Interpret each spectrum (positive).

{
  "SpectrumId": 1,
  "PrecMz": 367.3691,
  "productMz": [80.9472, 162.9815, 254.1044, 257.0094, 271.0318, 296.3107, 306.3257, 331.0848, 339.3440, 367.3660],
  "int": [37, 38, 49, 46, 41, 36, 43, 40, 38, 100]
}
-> Tentative composition C23H47N2O+. This scan alone may not settle the call. Some main peaks are unassigned, so the spectrum may be mixed. Eluted at 7.3 min.

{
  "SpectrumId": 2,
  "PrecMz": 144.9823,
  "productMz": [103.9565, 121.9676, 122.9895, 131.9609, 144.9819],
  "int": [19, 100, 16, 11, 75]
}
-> Probably not a sample metabolite as such: iron adduct ion, FeC3H7NO2+. (p = 0.95). Eluted at 8.1 min.

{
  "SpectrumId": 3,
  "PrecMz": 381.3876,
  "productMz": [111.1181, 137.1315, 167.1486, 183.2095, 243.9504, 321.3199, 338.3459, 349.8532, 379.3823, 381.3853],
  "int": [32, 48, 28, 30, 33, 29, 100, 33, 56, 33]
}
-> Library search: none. No confident formula. Eluted at 8.8 min.

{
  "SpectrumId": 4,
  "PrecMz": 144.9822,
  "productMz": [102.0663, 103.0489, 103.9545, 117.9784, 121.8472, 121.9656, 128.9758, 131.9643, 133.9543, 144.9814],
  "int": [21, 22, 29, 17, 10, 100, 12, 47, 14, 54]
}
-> Reads as inorganic or metal-containing ion. (p = 0.80). Eluted at 8.2 min.

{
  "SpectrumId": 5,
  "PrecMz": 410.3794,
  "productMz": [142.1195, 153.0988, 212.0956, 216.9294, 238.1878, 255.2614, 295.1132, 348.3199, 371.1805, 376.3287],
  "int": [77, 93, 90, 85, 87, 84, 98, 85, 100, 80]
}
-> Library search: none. No confident formula. Eluted at 7.1 min.

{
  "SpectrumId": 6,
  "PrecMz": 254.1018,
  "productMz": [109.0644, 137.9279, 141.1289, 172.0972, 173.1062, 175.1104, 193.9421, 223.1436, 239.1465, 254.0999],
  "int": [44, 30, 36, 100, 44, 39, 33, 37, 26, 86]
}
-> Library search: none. Tentative formulas, best first: C12H16NO5+ (score 0.25, explains 35%). Eluted at 8.0 min.

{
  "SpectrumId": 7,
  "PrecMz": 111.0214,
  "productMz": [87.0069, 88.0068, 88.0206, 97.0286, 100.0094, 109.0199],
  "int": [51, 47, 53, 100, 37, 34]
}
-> Tentative composition C2H8O3P+. This scan alone may not settle the call. Some main peaks are unassigned, so the spectrum may be mixed. Eluted at 7.1 min.

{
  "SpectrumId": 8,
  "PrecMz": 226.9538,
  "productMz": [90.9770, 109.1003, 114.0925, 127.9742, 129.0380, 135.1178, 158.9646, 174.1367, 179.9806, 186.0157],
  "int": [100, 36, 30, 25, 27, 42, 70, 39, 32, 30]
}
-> Reads as inorganic or metal-containing ion. This scan alone may not settle the call. (p = 0.78). Eluted at 9.1 min.

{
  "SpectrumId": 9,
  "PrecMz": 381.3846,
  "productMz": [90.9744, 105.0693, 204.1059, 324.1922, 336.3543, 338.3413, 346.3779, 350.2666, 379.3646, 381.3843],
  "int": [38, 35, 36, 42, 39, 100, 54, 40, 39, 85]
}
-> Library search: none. No confident formula. Eluted at 8.6 min.

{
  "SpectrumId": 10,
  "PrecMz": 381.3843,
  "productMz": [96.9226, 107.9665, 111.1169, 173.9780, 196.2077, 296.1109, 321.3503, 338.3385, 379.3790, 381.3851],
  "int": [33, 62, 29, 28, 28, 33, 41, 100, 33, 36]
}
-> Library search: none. No confident formula. Eluted at 8.3 min.

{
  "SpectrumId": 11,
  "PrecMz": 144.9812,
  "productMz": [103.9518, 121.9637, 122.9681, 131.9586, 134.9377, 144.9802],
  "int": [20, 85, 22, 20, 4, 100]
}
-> Reads as inorganic or metal-containing ion. (p = 0.80). Eluted at 8.4 min.

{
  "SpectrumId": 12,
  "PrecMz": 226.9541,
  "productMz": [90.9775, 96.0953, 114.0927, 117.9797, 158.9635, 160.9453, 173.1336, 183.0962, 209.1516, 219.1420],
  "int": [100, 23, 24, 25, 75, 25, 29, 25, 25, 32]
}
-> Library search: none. No confident formula. Eluted at 9.0 min.

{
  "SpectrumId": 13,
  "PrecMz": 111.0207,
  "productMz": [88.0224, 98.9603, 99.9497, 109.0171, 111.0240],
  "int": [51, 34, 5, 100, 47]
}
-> Tentative composition C2H8O3P+. Eluted at 7.2 min.

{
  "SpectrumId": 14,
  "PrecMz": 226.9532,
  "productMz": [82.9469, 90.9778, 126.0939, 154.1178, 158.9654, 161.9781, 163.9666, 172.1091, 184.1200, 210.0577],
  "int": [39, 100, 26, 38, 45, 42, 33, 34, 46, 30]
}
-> Reads as inorganic or metal-containing ion. This scan alone may not settle the call. (p = 0.76). Eluted at 9.3 min.

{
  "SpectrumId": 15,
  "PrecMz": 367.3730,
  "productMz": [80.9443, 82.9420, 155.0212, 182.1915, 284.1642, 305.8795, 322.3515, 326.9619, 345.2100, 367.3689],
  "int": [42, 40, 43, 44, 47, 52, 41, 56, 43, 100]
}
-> Tentative composition C23H47N2O+. This scan alone may not settle the call. Some main peaks are unassigned, so the spectrum may be mixed. Eluted at 7.0 min.

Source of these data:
MS platform: maXis
Study design: Skin swabs from Hadza people and from chimpanzees, plus environmental items such as repellents, were profiled by untargeted LC-MS/MS. The design compares skin of different body sites and species against control blanks.
Run details: run type: blank; method: C18 reversed-phase, positive mode, maXis
Study: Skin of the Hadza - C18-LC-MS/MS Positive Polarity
Keywords: food, honey, plants, environment
